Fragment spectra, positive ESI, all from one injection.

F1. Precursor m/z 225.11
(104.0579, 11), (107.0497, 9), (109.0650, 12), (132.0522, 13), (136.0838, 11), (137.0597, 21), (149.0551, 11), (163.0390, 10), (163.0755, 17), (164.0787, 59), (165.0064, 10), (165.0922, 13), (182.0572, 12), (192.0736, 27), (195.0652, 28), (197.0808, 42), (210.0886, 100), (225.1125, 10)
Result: Formula: undetermined. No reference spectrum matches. Observed at 2.2 min.

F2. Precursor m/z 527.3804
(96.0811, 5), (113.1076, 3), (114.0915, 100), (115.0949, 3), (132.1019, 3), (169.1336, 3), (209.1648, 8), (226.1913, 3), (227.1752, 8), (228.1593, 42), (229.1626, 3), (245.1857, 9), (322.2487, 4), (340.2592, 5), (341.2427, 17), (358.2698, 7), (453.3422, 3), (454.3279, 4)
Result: Formula: undetermined. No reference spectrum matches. Observed at 2.3 min.

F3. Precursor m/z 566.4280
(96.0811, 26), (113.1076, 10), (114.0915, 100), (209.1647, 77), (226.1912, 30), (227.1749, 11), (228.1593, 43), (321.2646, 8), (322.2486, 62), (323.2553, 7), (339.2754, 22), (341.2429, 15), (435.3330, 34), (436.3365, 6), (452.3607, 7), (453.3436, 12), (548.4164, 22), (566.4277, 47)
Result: Small ions: 113.1076 C6H13N2+, 96.0811 C6H10N+. Formula: undetermined. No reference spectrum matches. Observed at 2.1 min.

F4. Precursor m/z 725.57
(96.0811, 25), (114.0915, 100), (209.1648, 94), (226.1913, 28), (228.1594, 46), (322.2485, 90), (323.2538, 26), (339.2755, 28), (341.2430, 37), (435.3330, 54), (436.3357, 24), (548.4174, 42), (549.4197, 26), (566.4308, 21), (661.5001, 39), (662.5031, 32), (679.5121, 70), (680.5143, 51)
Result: Small ions: 96.0811 C6H10N+. Formula: undetermined. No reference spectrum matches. Observed at 2.3 min.

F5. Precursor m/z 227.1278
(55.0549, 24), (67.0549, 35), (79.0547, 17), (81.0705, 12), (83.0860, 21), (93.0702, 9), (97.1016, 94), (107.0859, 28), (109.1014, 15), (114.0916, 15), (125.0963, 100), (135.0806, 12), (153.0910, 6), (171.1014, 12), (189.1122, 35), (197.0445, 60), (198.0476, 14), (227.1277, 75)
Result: Small ions: 109.1014 C8H13+, 107.0859 C8H11+, 97.1016 C7H13+, 93.0702 C7H9+, 83.0860 C6H11+, 81.0705 C6H9+, 79.0547 C6H7+, 67.0549 C5H7+, 55.0549 C4H7+. Formula: undetermined. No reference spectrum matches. Observed at 2.3 min.

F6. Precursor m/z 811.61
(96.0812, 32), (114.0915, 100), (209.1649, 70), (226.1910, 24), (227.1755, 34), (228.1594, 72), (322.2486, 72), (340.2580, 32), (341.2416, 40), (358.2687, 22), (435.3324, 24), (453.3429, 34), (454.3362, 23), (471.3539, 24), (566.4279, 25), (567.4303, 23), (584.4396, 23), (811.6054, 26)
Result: Ion C42H80N7O8+, likely [M+H]+ of C42H79N7O8; structure open. What was isolated is the M+1 isotope of that ion. Observed at 2.2 min.

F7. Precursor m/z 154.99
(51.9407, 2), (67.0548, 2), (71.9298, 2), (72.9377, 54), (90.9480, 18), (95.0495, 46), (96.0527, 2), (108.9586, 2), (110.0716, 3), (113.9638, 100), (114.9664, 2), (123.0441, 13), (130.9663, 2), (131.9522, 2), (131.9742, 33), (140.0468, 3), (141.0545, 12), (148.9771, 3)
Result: Reads as inorganic or metal-containing ion. Observed at 2.2 min.

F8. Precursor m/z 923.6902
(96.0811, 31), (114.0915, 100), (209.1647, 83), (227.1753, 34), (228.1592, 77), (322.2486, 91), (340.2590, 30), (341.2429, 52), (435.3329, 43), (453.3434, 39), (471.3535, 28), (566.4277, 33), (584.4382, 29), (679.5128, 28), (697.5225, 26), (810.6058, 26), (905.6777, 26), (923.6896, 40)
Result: Small ions: 96.0811 C6H10N+. Formula: undetermined. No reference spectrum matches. Observed at 2.3 min.

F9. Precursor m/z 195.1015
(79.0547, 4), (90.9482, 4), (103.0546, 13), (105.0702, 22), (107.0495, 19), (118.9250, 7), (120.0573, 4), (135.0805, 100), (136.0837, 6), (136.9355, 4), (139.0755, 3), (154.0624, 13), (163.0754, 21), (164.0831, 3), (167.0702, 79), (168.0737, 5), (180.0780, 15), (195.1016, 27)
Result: Small ions: 107.0495 C7H7O+, 105.0702 C8H9+, 103.0546 C8H7+. Formula: undetermined. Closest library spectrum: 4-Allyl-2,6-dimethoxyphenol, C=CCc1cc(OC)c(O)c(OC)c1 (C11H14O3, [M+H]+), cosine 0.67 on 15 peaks; too weak to name it. Observed at 2.3 min.

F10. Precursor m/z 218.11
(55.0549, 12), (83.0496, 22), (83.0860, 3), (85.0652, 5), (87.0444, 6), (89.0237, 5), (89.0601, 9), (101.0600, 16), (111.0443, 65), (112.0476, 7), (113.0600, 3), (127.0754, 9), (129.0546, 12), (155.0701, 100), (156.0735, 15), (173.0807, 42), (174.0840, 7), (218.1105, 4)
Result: [M+H]+ of C10H16O5; best candidate, uncertain: Lactone G (AA-DEG), O=C1CCCCC(=O)OCCOCCO1. What was isolated is the M+1 isotope of that ion. Observed at 2.1 min.

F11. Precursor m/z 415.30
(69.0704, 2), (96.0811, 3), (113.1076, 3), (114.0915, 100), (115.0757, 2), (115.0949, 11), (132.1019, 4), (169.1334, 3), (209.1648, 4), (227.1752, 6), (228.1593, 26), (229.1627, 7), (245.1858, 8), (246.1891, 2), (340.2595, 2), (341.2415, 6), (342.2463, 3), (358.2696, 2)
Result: Ion C21H40N3O5+, likely [M+H]+ of C21H39N3O5; structure open. What was isolated is the M+1 isotope of that ion. Observed at 2.1 min.

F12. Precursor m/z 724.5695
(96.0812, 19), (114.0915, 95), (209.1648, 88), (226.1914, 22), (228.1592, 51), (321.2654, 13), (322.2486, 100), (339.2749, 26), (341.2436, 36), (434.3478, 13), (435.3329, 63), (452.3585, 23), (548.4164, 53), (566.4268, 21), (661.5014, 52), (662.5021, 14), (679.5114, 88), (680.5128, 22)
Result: Small ions: 96.0812 C6H10N+. Formula: undetermined. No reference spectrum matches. Observed at 2.3 min.

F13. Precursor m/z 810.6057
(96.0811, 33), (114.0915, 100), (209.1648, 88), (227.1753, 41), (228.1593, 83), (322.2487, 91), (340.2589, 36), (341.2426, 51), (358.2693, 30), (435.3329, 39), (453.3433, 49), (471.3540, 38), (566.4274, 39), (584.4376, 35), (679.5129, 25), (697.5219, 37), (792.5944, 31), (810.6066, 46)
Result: Small ions: 96.0811 C6H10N+. Formula: undetermined. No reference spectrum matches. Observed at 2.2 min.

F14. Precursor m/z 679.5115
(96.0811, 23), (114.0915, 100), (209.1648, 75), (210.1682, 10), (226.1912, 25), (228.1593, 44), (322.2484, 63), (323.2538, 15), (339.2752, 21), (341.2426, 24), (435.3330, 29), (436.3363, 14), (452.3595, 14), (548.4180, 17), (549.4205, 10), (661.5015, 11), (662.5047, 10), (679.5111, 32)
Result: Small ions: 96.0811 C6H10N+. Formula: undetermined. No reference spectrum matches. Observed at 2.3 min.

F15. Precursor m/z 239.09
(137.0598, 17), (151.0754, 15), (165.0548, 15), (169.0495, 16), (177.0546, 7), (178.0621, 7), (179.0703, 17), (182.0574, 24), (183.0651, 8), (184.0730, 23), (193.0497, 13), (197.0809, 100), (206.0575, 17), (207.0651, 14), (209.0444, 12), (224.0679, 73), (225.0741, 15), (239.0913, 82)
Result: Formula: undetermined. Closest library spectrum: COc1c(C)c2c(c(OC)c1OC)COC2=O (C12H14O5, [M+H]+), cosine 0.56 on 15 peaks; too weak to name it. Observed at 2.2 min.

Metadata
Source: Euphorbiaceae
Instrument: Q-Exactive Plus
Preparation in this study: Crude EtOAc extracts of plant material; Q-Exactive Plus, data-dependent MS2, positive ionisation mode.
Method: Q-Exactive Plus, ddMS2, positive mode
Setting: New Caledonia
Material: plant crude extract
Extract: ethyl acetate
Data set: New Caledonian Euphorbiaceae part1
Repository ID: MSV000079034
